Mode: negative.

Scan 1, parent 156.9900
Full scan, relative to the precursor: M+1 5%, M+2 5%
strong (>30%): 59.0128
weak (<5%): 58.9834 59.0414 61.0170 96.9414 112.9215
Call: Neutral losses: H3PO4 to 59.0128. Eluted at 38 s. Collision energy 30.

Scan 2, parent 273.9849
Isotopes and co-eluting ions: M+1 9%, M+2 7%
strong (>30%): 150.0010 [C7H4NOS-] 273.9849 [precursor]
medium (5-30%): 96.9591 [HO4S-]
Call: C9H8NO5S2-; most likely C9H9NO5S2 as [M-H]-. No structure assigned. (p = 0.99). Eluted at 38 s. Collision energy 30.
Ranked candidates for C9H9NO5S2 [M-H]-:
  O=c1c2ccccc2sn1CCOS(=O)(=O)O (in silico) (0.08)
  O=c1sc2ccccc2n1CCOS(=O)(=O)O (in silico) (0.04)
  something else (0.88)

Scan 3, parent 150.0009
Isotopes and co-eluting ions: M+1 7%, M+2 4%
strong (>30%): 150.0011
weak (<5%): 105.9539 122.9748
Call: The ion is C7H4NOS-. Possibly formed in the source. Eluted at 40 s. Collision energy 30.

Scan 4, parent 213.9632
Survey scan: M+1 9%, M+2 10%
strong (>30%): 213.9634 [precursor]
medium (5-30%): 88.0395 134.0061 [C7H4NS- (SO3 lost)] 150.0011 [C7H4NOS- (O2S lost)]
weak (<5%): 61.9873 104.0166 112.9847 119.9496
Call: Tentatively 2-Benzothiazolesulfonic acid, O=S(=O)(O)c1nc2ccccc2s1 (C7H5NO3S2, [M-H]-). (p = 0.60). Eluted at 41 s. Collision energy 30.
Ranked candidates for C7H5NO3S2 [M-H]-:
  2-Benzothiazolesulfonic acid, O=S(=O)(O)c1nc2ccccc2s1 (0.60)
  something else (0.40)

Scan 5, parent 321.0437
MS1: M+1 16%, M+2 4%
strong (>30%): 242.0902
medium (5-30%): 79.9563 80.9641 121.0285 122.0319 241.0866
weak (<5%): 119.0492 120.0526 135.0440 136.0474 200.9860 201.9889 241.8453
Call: C15H13O6S-; most likely C15H14O6S as [M-H]-. No structure assigned. Some main peaks are unassigned, so the spectrum may be mixed. Eluted at 43 s. Collision energy 30.

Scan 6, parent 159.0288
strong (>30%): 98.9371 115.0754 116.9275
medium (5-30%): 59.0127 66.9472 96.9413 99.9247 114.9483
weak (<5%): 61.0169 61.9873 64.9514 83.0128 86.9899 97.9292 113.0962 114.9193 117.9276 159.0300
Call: Likely inorganic or metal-containing ion. (p = 0.80) The spectrum may be mixed. Eluted at 47 s. Collision energy 30.

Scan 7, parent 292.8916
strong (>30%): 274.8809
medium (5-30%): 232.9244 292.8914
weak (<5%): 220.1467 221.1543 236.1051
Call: Likely inorganic or metal-containing ion. (p = 0.80). Eluted at 47 s. Collision energy 30.

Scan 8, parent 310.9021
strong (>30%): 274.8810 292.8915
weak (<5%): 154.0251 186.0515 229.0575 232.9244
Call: Likely inorganic or metal-containing ion. (p = 0.80). Eluted at 47 s. Collision energy 30.

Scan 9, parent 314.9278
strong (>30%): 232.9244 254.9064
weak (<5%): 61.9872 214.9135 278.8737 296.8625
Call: Likely inorganic or metal-containing ion. (p = 0.80). Eluted at 49 s. Collision energy 30.

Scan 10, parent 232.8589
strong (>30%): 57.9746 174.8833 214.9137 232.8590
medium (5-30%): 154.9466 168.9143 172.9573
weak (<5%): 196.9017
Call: Likely inorganic or metal-containing ion. (p = 0.80) The spectrum may be mixed. Eluted at 51 s. Collision energy 30.

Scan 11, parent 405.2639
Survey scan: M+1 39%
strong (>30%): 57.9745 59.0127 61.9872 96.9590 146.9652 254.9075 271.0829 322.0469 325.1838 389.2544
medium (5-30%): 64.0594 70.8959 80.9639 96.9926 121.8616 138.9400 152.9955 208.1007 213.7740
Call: Best ion formula, uncertain: C24H37O5-. This scan alone may not settle the call. Some main peaks are unassigned, so the spectrum may be mixed. Eluted at 52 s. Collision energy 30.

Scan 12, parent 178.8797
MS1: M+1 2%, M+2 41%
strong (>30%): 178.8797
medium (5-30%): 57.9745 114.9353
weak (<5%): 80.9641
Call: Likely inorganic or metal-containing ion. This scan alone may not settle the call. (p = 0.78). Eluted at 52 s. Collision energy 30.

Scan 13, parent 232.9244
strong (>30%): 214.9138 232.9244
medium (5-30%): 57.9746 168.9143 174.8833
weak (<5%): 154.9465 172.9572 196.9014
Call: Likely inorganic or metal-containing ion. (p = 0.80). Eluted at 53 s. Collision energy 30.

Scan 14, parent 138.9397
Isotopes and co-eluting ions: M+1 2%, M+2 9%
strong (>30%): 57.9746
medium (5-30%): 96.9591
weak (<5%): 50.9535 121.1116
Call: Likely inorganic or metal-containing ion. (p = 0.65). Eluted at 53 s. Collision energy 30.

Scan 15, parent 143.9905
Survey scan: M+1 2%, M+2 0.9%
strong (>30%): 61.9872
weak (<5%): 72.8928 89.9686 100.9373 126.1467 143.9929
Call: Likely inorganic or metal-containing ion. (p = 0.65). Eluted at 56 s. Collision energy 30.

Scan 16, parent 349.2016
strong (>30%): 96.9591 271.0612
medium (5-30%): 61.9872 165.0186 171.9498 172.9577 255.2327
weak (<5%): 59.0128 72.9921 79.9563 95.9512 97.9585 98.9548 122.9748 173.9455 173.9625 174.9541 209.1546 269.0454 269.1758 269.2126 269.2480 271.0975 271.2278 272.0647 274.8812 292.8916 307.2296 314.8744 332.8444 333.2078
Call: Best ion formula, uncertain: C20H29O5-. Some main peaks are unassigned, so the spectrum may be mixed. Eluted at 57 s. Collision energy 30.

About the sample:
Source: Mus musculus
Instrument: Thermo Q Exactive HF-X Orbitrap
Study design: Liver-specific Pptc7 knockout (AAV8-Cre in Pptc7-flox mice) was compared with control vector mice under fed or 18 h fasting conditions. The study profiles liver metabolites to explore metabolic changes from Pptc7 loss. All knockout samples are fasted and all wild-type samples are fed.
Run details: genotype: wild type; material: Liver; extract: acetonitrile/methanol/water 4/4/2; method: HILIC negative mode; treatment: fed (control)
Data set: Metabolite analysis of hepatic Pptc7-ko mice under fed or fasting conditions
